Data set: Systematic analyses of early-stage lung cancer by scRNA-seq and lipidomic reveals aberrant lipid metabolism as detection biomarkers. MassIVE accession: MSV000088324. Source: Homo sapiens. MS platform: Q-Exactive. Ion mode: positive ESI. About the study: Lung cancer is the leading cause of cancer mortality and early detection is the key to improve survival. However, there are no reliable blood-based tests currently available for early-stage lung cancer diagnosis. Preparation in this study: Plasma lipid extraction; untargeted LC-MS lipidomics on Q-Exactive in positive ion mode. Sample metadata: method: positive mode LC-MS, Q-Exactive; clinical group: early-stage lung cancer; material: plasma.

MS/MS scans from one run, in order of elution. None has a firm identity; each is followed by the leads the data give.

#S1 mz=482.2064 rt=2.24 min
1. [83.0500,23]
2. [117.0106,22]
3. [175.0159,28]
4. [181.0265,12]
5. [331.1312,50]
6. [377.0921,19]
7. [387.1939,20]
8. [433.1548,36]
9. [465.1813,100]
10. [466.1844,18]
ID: Ion formula probably C20H38NO8P2+.
Assigned peaks: 83.0500 C5H7O+; 175.0159 C6H8O4P+; 181.0265 C5H10O5P+; 433.1548 C19H31O7P2+ (CH7NO lost); 465.1813 C20H35O8P2+ (NH3 lost)

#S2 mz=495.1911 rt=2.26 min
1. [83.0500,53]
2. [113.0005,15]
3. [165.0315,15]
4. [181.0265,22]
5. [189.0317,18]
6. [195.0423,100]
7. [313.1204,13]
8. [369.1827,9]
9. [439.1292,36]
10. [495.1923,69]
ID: Losses from the precursor: C4H8 to 439.1292. Ranked ion formulas (unconfirmed): C21H37O9P2+ (92% of fragment height).

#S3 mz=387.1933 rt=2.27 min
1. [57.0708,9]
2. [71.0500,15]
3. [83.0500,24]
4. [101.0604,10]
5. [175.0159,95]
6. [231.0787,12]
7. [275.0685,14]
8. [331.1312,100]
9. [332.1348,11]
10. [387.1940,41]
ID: Ion formula probably C21H27N2O5+.
Assigned peaks: 57.0708 C4H9+; 71.0500 C4H7O+; 83.0500 C5H7O+; 101.0604 C5H9O2+; 231.0787 C12H11N2O3+; 275.0685 C13H11N2O5+; 331.1312 C17H19N2O5+ (C4H8 lost); 387.1940 C21H27N2O5+ precursor

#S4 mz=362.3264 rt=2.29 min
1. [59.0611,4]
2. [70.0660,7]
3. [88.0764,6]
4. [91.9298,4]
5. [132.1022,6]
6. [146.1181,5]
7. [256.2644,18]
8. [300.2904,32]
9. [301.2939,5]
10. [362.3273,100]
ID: Tentatively CCCCCCCCCCCCN(CCOCCO)CCOCCO or a related isomer (C20H43NO4, [M+H]+). Likely class: Organonitrogen compounds.
Structure candidates for C20H43NO4 [M+H]+, most likely first: CCCCCCCCCCCCN(CCOCCO)CCOCCO, p=56%; none of these, p=44%
Assigned peaks: 70.0660 C4H8N+; 88.0764 C4H10NO+; 132.1022 C6H14NO2+; 146.1181 C7H16NO2+; 256.2644 C16H34NO+; 300.2904 C18H38NO2+ (C2H6O2 lost); 362.3273 C20H44NO4+ precursor

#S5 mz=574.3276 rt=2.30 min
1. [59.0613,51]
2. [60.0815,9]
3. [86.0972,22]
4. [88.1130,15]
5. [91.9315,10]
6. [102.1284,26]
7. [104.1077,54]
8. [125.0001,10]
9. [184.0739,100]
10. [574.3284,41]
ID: Ion formula probably C26H54ClNO8P+. This scan alone may not settle the call.
Structure candidates for C26H54ClNO8P [M]+, most likely first: CCCCCCCCC(O)C(Cl)CCCCCCCC(=O)OC(CO)CO[P+]([O-])(O)OCC[N+](C)(C)C, p=12%; none of these, p=88%
Assigned peaks: 60.0815 C3H10N+; 86.0972 C5H12N+; 88.1130 C5H14N+; 102.1284 C6H16N+; 104.1077 C5H14NO+; 574.3284 C26H54ClNO8P+ precursor

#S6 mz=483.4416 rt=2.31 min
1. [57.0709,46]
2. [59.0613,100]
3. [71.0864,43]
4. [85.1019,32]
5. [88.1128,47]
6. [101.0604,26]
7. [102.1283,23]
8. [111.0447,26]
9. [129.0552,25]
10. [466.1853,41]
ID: Ion C30H59O4+, likely [M+H]+ of C30H58O4; structure open. Much of the strong signal is not assigned to this ion.

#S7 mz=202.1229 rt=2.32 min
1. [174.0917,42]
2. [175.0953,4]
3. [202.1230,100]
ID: Tentatively 6-ethoxy-2,4-dimethylquinoline, CCOc1ccc2nc(C)cc(C)c2c1 (C13H15NO, [M+H]+). Likely class: Quinolines and derivatives.
Structure candidates for C13H15NO [M+H]+, most likely first: 6-ethoxy-2,4-dimethylquinoline, CCOc1ccc2nc(C)cc(C)c2c1, p=67%; none of these, p=33%
Assigned peaks: 174.0917 C11H12NO+ (C2H4 lost); 202.1230 C13H16NO+ precursor

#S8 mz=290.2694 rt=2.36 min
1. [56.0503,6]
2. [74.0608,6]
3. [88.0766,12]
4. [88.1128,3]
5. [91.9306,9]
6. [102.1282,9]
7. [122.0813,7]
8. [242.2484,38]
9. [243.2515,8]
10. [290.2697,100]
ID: Tentatively N,N-bis(2-hydroxyethyl)dodecan-1-amine oxide, CCCCCCCCCCCC[N+]([O-])(CCO)CCO or a related isomer (C16H35NO3, [M+H]+). Likely class: Organonitrogen compounds.
Structure candidates for C16H35NO3 [M+H]+, most likely first: N,N-bis(2-hydroxyethyl)dodecan-1-amine oxide, CCCCCCCCCCCC[N+]([O-])(CCO)CCO, p=59%; none of these, p=41%
Assigned peaks: 56.0503 C3H6N+; 74.0608 C3H8NO+; 88.0766 C4H10NO+; 88.1128 C5H14N+; 102.1282 C6H16N+; 122.0813 C4H12NO3+; 242.2484 C15H32NO+ (CH4O2 lost); 290.2697 C16H36NO3+ precursor

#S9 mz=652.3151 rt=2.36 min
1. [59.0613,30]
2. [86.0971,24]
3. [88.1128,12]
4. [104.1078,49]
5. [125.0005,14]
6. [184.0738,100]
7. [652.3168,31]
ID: Low-mass fragments fit 104.1078 C5H14NO+, 88.1128 C5H14N+, 86.0971 C5H12N+, 59.0613 C2H7N2+.

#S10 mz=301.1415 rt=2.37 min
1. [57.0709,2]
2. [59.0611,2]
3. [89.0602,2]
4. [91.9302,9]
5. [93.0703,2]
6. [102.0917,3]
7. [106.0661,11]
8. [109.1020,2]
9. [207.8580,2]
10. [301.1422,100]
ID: Low-mass fragments fit 109.1020 C8H13+, 106.0661 C7H8N+, 93.0703 C7H9+, 89.0602 C4H9O2+, 59.0611 C2H7N2+, 57.0709 C4H9+.

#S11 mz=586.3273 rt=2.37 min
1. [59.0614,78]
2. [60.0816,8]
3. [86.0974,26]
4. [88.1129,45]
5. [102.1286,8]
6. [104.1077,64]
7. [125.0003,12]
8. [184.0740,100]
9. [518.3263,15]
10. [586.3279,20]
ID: Low-mass fragments fit 104.1077 C5H14NO+, 102.1286 C6H16N+, 88.1129 C5H14N+, 86.0974 C5H12N+, 60.0816 C3H10N+, 59.0614 C2H7N2+.

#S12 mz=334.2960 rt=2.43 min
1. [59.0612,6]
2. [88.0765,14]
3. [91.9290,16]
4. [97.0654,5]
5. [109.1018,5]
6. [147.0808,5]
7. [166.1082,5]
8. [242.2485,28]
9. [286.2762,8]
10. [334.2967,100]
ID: Ion C18H40NO4+, likely [M+H]+ of C18H39NO4; structure open. This scan alone may not settle the call.
Structure candidates for C18H39NO4 [M+H]+, most likely first: CCCCCCCCCCCC[N+]([O-])(CCO)CCOCCO (in silico), p=11%; 3-[2,3-dihydroxypropyl(dodecyl)amino]propane-1,2-diol, CCCCCCCCCCCCN(CC(O)CO)CC(O)CO, p=10%; none of these, p=79%
Assigned peaks: 88.0765 C4H10NO+; 97.0654 C6H9O+; 109.1018 C8H13+; 166.1082 C6H16NO4+; 242.2485 C15H32NO+ (C3H8O3 lost); 286.2762 C17H36NO2+ (CH4O2 lost); 334.2967 C18H40NO4+ precursor

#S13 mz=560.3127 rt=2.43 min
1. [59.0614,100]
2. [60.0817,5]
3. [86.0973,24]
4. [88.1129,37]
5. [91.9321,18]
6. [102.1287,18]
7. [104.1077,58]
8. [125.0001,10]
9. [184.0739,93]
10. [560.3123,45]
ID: Low-mass fragments fit 104.1077 C5H14NO+, 102.1287 C6H16N+, 88.1129 C5H14N+, 86.0973 C5H12N+, 60.0817 C3H10N+, 59.0614 C2H7N2+.

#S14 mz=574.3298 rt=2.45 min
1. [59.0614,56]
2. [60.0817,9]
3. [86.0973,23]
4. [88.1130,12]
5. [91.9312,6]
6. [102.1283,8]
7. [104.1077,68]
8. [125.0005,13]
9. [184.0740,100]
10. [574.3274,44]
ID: Ion formula probably C26H54ClNO8P+. This scan alone may not settle the call.
Structure candidates for C26H54ClNO8P [M]+, most likely first: CCCCCCCCC(O)C(Cl)CCCCCCCC(=O)OC(CO)CO[P+]([O-])(O)OCC[N+](C)(C)C, p=12%; none of these, p=88%
Assigned peaks: 60.0817 C3H10N+; 86.0973 C5H12N+; 88.1130 C5H14N+; 102.1283 C6H16N+; 104.1077 C5H14NO+; 574.3274 C26H54ClNO8P+ precursor

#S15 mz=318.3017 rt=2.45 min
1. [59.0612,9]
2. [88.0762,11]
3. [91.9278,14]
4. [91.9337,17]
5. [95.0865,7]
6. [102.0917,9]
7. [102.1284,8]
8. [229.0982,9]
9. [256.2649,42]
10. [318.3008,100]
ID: Ion C18H40NO3+, likely [M+H]+ of C18H39NO3; structure open.
Assigned peaks: 88.0762 C4H10NO+; 95.0865 C7H11+; 102.0917 C5H12NO+; 102.1284 C6H16N+; 256.2649 C16H34NO+ (C2H6O2 lost); 318.3008 C18H40NO3+ precursor

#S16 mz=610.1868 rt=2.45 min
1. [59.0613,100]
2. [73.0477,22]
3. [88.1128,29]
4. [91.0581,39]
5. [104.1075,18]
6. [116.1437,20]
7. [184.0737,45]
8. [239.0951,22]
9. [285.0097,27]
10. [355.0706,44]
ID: Reads as siloxane background ion. This scan alone may not settle the call.

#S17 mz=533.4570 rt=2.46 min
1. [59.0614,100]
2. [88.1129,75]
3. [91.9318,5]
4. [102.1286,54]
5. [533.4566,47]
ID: Ion formula probably C32H62NaO4+. Another ion of the same compound would help confirm this. Much of the strong signal is not assigned to this ion.

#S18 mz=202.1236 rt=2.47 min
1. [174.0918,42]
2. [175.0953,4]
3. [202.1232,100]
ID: Tentatively 6-ethoxy-2,4-dimethylquinoline, CCOc1ccc2nc(C)cc(C)c2c1 (C13H15NO, [M+H]+). Likely class: Quinolines and derivatives.
Structure candidates for C13H15NO [M+H]+, most likely first: 6-ethoxy-2,4-dimethylquinoline, CCOc1ccc2nc(C)cc(C)c2c1, p=67%; none of these, p=33%
Assigned peaks: 174.0918 C11H12NO+ (C2H4 lost); 202.1232 C13H16NO+ precursor

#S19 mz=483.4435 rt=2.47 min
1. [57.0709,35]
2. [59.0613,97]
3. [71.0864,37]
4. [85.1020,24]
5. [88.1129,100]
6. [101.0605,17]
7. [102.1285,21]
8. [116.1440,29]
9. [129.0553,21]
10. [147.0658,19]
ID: Ion formula probably C30H59O4+. This scan alone may not settle the call. Much of the strong signal is not assigned to this ion.

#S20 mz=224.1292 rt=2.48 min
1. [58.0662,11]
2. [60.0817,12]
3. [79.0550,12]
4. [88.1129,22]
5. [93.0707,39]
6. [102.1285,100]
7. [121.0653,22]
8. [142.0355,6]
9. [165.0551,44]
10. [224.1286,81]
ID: The ion is C12H18NO3+.
Assigned peaks: 58.0662 C3H8N+; 60.0817 C3H10N+; 79.0550 C6H7+; 88.1129 C5H14N+; 93.0707 C7H9+; 121.0653 C8H9O+; 165.0551 C9H9O3+ (C3H9N lost); 224.1286 C12H18NO3+ precursor

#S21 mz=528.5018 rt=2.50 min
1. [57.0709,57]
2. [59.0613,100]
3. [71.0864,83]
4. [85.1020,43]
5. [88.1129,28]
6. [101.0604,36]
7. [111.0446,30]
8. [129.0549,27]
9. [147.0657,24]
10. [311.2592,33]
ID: The ion is C32H66NO4+.
Assigned peaks: 57.0709 C4H9+; 71.0864 C5H11+; 85.1020 C6H13+; 101.0604 C5H9O2+; 111.0446 C6H7O2+; 129.0549 C6H9O3+; 147.0657 C6H11O4+

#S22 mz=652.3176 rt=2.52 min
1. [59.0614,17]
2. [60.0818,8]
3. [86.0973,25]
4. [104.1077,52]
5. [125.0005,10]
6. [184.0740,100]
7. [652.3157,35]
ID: Low-mass fragments fit 104.1077 C5H14NO+, 86.0973 C5H12N+, 60.0818 C3H10N+, 59.0614 C2H7N2+.

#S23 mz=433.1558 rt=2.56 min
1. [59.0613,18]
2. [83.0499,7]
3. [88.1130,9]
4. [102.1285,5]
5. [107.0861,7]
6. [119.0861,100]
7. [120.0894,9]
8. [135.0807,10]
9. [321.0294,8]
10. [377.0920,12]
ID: Low-mass fragments fit 119.0861 C9H11+, 107.0861 C8H11+, 102.1285 C6H16N+, 88.1130 C5H14N+, 59.0613 C2H7N2+. Ranked ion formulas (unconfirmed): C20H25N4O5S+ (92% of fragment height).

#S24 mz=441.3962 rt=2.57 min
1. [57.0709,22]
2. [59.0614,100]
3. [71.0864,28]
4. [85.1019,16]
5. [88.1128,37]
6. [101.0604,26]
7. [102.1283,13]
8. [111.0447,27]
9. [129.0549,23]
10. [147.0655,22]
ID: Ion C27H53O4+, likely [M+H]+ of C27H52O4; structure open. Likely class: Fatty Acyls.
Structure candidates for C27H52O4 [M+H]+, most likely first: CCCCCCCCCCCCCOC(=O)CCCCC(=O)OCCCCCCCC (in silico), p=14%; none of these, p=86%
Assigned peaks: 57.0709 C4H9+; 71.0864 C5H11+; 85.1019 C6H13+; 101.0604 C5H9O2+; 111.0447 C6H7O2+; 129.0549 C6H9O3+; 147.0655 C6H11O4+

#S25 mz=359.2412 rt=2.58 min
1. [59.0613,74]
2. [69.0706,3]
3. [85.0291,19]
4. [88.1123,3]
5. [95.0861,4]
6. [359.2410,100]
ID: The ion is C17H36NaO6+. Another ion of the same compound would help confirm this.

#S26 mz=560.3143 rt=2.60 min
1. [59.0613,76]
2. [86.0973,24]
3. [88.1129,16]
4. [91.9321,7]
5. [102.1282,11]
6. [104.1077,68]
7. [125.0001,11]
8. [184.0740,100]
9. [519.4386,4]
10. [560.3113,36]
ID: Low-mass fragments fit 104.1077 C5H14NO+, 102.1282 C6H16N+, 88.1129 C5H14N+, 86.0973 C5H12N+, 59.0613 C2H7N2+.

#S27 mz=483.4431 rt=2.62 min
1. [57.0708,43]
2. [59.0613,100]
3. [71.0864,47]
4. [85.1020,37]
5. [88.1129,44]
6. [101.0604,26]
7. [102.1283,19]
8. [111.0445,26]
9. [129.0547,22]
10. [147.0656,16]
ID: Ion C30H59O4+, likely [M+H]+ of C30H58O4; structure open. This scan alone may not settle the call.
Structure candidates for C30H58O4 [M+H]+, most likely first: bis(10-methylundecyl) hexanedioate, CC(C)CCCCCCCCCOC(=O)CCCCC(=O)OCCCCCCCCCC(C)C, p=15%; didodecyl hexanedioate, CCCCCCCCCCCCOC(=O)CCCCC(=O)OCCCCCCCCCCCC, p=14%; bis(2-ethyldecyl) hexanedioate, CCCCCCCCC(CC)COC(=O)CCCCC(=O)OCC(CC)CCCCCCCC, p=4%; bis(2-butyloctyl) hexanedioate, CCCCCCC(CCCC)COC(=O)CCCCC(=O)OCC(CCCC)CCCCCC, p=4%; none of these, p=63%
Assigned peaks: 57.0708 C4H9+; 71.0864 C5H11+; 85.1020 C6H13+; 101.0604 C5H9O2+; 111.0445 C6H7O2+; 129.0547 C6H9O3+; 147.0656 C6H11O4+

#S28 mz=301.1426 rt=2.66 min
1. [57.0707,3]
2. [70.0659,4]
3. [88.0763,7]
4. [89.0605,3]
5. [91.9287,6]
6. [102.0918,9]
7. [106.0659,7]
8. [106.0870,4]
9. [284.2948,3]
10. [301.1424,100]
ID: Low-mass fragments fit 106.0870 C4H12NO2+, 106.0659 C7H8N+, 89.0605 C4H9O2+, 88.0763 C4H10NO+, 70.0659 C4H8N+, 57.0707 C4H9+.

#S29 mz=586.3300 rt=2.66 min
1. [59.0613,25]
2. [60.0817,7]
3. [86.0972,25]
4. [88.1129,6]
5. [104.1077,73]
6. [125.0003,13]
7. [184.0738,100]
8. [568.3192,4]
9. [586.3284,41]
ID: Low-mass fragments fit 104.1077 C5H14NO+, 88.1129 C5H14N+, 86.0972 C5H12N+, 60.0817 C3H10N+, 59.0613 C2H7N2+.

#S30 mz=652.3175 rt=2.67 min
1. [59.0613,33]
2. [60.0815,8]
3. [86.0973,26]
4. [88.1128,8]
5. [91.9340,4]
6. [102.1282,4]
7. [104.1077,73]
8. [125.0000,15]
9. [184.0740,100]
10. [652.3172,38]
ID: Low-mass fragments fit 104.1077 C5H14NO+, 88.1128 C5H14N+, 86.0973 C5H12N+, 60.0815 C3H10N+, 59.0613 C2H7N2+.

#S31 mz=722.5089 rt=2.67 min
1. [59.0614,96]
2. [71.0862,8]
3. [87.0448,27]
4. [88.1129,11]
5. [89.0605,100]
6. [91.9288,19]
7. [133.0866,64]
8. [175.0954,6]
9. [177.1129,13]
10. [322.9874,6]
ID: Ion C37H72NO12+, likely [M+NH4]+ of C37H68O12; structure open. This scan alone may not settle the call.
Structure candidates for C37H68O12 [M+NH4]+, most likely first: CCCCCCCCCc1ccc(OCCOCCOCCOCCOCCOCCOCCOCCOCCOCCOCCO)cc1, p=31%; none of these, p=69%
Assigned peaks: 71.0862 C5H11+; 87.0448 C4H7O2+; 89.0605 C4H9O2+; 133.0866 C6H13O3+; 177.1129 C8H17O4+

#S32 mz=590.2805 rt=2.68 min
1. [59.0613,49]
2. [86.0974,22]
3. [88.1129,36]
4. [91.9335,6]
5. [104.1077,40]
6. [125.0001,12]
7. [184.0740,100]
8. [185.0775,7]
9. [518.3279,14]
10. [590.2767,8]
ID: Low-mass fragments fit 104.1077 C5H14NO+, 88.1129 C5H14N+, 86.0974 C5H12N+, 59.0613 C2H7N2+.

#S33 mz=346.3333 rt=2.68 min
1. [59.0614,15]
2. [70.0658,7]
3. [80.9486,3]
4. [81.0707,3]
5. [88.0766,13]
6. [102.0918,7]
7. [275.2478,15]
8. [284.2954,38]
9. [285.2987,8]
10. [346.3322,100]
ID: Ion formula probably C20H44NO3+. This scan alone may not settle the call.
Structure candidates, most likely first: 2-[2-(2-hydroxyethoxy)ethyl-tetradecylamino]ethanol, CCCCCCCCCCCCCCN(CCO)CCOCCO as [M+H]+, p=33%; tris(2-hydroxyethyl)-tetradecylazanium, CCCCCCCCCCCCCC[N+](CCO)(CCO)CCO as [M]+, p=22%; none of these, p=45%
Assigned peaks: 70.0658 C4H8N+; 81.0707 C6H9+; 88.0766 C4H10NO+; 102.0918 C5H12NO+; 284.2954 C18H38NO+ (C2H6O2 lost); 346.3322 C20H44NO3+ precursor

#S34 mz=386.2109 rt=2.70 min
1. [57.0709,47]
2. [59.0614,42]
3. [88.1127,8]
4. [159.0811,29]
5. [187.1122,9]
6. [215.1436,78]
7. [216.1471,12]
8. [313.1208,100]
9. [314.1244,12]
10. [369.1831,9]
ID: Low-mass fragments fit 88.1127 C5H14N+, 59.0614 C2H7N2+, 57.0709 C4H9+.
